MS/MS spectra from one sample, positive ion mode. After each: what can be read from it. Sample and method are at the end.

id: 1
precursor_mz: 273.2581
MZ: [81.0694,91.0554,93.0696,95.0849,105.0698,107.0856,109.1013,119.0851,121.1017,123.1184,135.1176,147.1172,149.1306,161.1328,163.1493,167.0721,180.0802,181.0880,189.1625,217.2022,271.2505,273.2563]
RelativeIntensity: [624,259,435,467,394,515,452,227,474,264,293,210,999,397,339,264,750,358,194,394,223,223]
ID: Fragment formulas: 107.0856 C8H11+, 81.0694 C6H9+. Composition C20H33+; not identified further. tR 10.7 min.

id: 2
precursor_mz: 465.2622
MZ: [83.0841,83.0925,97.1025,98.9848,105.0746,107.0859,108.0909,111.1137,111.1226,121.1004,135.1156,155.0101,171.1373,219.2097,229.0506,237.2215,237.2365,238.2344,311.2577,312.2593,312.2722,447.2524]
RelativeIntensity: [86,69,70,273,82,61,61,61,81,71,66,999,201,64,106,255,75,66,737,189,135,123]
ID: Assigned ions: 311.2577 C19H35O3+, 155.0101 C3H8O5P+. Tentatively the lipid LPG 16:1 (C22H43O9P, [M+H-H2O]+). Estimated probability 0.62. tR 10.7 min.

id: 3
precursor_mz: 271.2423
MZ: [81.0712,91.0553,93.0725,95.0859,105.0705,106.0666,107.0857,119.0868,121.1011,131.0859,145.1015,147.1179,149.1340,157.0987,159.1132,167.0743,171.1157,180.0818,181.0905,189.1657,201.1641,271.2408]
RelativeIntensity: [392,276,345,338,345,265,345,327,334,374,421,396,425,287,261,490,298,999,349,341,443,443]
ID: Ion formula probably C20H31+. This scan alone may not settle the call. Much of the strong signal is not assigned to this ion. tR 10.7 min.

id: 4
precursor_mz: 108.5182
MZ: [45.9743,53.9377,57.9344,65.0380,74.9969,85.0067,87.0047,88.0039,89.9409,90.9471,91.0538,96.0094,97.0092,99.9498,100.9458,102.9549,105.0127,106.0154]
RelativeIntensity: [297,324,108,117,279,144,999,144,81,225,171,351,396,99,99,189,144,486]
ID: Not annotated. tR 10.8 min.

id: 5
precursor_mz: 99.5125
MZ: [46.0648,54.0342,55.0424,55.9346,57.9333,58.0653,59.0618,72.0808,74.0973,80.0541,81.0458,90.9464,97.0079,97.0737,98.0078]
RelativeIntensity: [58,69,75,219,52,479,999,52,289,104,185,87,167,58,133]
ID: No confident match or formula. tR 10.8 min.

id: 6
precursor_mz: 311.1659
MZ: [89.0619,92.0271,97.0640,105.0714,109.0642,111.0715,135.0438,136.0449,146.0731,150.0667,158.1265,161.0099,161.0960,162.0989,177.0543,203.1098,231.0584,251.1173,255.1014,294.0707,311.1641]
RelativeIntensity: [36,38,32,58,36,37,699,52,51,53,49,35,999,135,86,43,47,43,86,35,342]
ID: Ranked ion formulas (unconfirmed): C17H27O3S+ (54% of fragment height). tR 10.8 min.

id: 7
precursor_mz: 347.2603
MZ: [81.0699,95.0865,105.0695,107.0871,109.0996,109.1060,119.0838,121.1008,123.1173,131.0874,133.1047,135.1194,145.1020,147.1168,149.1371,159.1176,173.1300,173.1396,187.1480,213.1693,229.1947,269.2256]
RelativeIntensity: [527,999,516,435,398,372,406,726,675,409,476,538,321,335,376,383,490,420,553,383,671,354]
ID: Fragments with one fitting formula: 123.1173 C9H15+, 121.1008 C9H13+, 81.0699 C6H9+. tR 10.8 min.

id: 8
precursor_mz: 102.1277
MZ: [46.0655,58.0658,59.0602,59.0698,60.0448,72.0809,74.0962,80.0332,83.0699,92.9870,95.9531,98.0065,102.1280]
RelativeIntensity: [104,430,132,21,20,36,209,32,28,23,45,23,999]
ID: Tentatively Triethylamine, CCN(CC)CC (C6H15N, [M+H]+). This scan alone may not settle the call. Estimated probability 0.63. tR 10.8 min.
Structure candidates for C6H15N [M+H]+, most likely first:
Triethylamine, CCN(CC)CC, p=63%
something else, p=37%

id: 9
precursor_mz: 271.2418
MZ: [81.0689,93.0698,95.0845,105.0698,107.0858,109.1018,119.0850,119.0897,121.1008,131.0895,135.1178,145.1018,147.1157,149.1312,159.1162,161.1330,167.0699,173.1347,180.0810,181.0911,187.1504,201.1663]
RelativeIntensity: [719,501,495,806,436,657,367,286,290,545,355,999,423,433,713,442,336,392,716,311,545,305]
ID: Fragments with one fitting formula: 145.1018 C11H13+, 105.0698 C8H9+, 81.0689 C6H9+. tR 10.8 min.

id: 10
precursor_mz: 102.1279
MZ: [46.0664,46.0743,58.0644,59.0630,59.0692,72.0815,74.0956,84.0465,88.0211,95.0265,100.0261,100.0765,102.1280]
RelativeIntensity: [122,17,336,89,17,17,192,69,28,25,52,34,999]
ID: Tentatively Triethylamine, CCN(CC)CC (C6H15N, [M+H]+). Likely class: Organonitrogen compounds. This scan alone may not settle the call. Estimated probability 0.63. tR 10.8 min.
Structure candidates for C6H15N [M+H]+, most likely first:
Triethylamine, CCN(CC)CC, p=63%
something else, p=37%

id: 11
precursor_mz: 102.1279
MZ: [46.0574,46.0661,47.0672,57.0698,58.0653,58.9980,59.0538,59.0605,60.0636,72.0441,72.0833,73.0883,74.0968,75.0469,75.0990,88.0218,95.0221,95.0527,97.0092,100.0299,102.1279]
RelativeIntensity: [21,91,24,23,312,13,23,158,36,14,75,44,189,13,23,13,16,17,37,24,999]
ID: Tentatively Triethylamine, CCN(CC)CC (C6H15N, [M+H]+). Likely class: Organonitrogen compounds. This scan alone may not settle the call. Estimated probability 0.63. tR 10.8 min.
Structure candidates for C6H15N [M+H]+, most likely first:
Triethylamine, CCN(CC)CC, p=63%
something else, p=37%

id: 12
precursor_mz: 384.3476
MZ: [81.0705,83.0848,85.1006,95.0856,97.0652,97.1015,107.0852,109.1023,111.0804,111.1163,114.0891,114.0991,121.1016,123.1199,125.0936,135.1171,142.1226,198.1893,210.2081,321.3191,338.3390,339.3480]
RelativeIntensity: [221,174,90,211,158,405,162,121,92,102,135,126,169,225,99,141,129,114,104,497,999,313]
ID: Fragment formulas: 97.1015 C7H13+, 81.0705 C6H9+. C23H46NO3+; most likely C23H45NO3 as [M+H]+. No structure assigned. tR 10.9 min.

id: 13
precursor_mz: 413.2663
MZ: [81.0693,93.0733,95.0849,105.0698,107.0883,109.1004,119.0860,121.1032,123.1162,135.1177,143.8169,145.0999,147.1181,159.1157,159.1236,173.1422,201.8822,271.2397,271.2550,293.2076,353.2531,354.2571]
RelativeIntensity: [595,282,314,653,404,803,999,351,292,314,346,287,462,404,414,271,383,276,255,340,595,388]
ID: Fragments with one fitting formula: 119.0860 C9H11+, 109.1004 C8H13+, 105.0698 C8H9+. tR 10.9 min.

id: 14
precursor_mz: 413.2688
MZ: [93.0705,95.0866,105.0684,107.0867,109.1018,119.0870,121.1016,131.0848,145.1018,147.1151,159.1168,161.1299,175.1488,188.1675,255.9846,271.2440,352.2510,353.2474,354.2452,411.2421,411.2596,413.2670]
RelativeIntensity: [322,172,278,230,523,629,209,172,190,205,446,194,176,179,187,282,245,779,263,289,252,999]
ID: Main product ions: 353.2474 C24H33O2+, 159.1168 C12H15+, 109.1018 C8H13+. C24H38NaO4+; most likely C24H38O4 as [M+Na]+. No structure assigned. Estimated probability 0.83. tR 10.9 min.

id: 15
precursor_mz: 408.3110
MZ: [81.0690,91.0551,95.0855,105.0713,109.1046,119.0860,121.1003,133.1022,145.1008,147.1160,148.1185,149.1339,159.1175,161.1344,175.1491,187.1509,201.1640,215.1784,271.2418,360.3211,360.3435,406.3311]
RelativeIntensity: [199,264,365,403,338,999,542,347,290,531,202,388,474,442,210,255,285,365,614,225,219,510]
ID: Peaks explained: 271.2418 C20H31+, 147.1160 C11H15+, 121.1003 C9H13+, 119.0860 C9H11+. C24H42NO4+; most likely C24H38O4 as [M+NH4]+. No structure assigned. tR 10.9 min.

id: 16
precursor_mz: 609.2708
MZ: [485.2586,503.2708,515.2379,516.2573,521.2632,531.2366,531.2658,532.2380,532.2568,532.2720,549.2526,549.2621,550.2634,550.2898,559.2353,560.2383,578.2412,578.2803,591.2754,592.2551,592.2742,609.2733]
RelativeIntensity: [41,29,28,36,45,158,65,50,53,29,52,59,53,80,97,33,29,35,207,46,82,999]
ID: Fragments: 559.2353 C34H31N4O4+, 549.2526 C33H33N4O4+, 503.2708 C34H35N2O2+, 485.2586 C34H33N2O+. Ion formula probably C35H37N4O6+. tR 10.9 min.

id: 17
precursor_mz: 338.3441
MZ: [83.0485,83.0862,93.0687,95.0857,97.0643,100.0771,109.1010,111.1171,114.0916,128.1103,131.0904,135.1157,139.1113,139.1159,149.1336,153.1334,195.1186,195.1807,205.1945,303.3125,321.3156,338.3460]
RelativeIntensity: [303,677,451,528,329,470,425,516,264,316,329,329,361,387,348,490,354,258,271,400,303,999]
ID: Fragments with one fitting formula: 111.1171 C8H15+, 95.0857 C7H11+, 83.0862 C6H11+. tR 11.0 min.

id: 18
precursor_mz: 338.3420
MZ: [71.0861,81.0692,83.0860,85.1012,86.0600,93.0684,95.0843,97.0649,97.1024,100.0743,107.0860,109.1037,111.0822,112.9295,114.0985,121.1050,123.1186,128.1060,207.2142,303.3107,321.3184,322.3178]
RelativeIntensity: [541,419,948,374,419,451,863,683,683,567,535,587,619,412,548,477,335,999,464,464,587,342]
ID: Fragments with one fitting formula: 97.0649 C6H9O+, 83.0860 C6H11+, 71.0861 C5H11+. tR 11.0 min.

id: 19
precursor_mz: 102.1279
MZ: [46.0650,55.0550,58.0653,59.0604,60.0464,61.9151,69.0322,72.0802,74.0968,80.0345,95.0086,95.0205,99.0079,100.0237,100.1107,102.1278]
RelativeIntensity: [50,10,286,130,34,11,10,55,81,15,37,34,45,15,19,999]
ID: Tentatively Triethylamine, CCN(CC)CC (C6H15N, [M+H]+). Likely class: Organonitrogen compounds. This scan alone may not settle the call. Estimated probability 0.61. tR 11.0 min.
Structure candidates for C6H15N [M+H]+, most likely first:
Triethylamine, CCN(CC)CC, p=61%
something else, p=39%

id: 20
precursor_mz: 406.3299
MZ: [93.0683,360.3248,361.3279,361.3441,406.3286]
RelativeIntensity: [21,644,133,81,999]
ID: Ranked ion formulas (unconfirmed): C25H44NO3+ (40% of fragment height). The first would be C25H43NO3 as [M+H]+. Precursor loses CH2O2 to 360.3248. tR 11.0 min.

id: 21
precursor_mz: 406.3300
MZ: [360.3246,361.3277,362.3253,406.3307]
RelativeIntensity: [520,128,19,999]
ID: Composition C25H44NO3+; not identified further. This scan alone may not settle the call. Estimated probability 0.96. tR 11.0 min.
Structure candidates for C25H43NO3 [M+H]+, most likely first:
Minaxolone, CCOC1CC2(C)C(CCC3C4CCC(C(C)=O)C4(C)CC(N(C)C)C32)CC1O, p=9%
2-amino-3-(4-hexadecoxyphenyl)propanoic acid, CCCCCCCCCCCCCCCCOc1ccc(CC(N)C(=O)O)cc1, p=9%
2-(hexadecylamino)-3-(4-hydroxyphenyl)propanoic acid, CCCCCCCCCCCCCCCCNC(Cc1ccc(O)cc1)C(=O)O, p=3%
something else, p=79%

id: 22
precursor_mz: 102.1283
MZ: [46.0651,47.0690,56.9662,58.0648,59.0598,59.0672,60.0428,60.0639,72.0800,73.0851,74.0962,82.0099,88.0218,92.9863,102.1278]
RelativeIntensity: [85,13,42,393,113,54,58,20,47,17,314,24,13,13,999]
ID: Precursor loses C2H4 to 74.0962, C4H8 to 46.0651. Fragments with one fitting formula: 74.0962 C4H12N+, 58.0648 C3H8N+, 46.0651 C2H8N+. tR 11.0 min.

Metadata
Organism: Dictyotales
Acquired on: UHPLC-ESI-MS qTof
Preparation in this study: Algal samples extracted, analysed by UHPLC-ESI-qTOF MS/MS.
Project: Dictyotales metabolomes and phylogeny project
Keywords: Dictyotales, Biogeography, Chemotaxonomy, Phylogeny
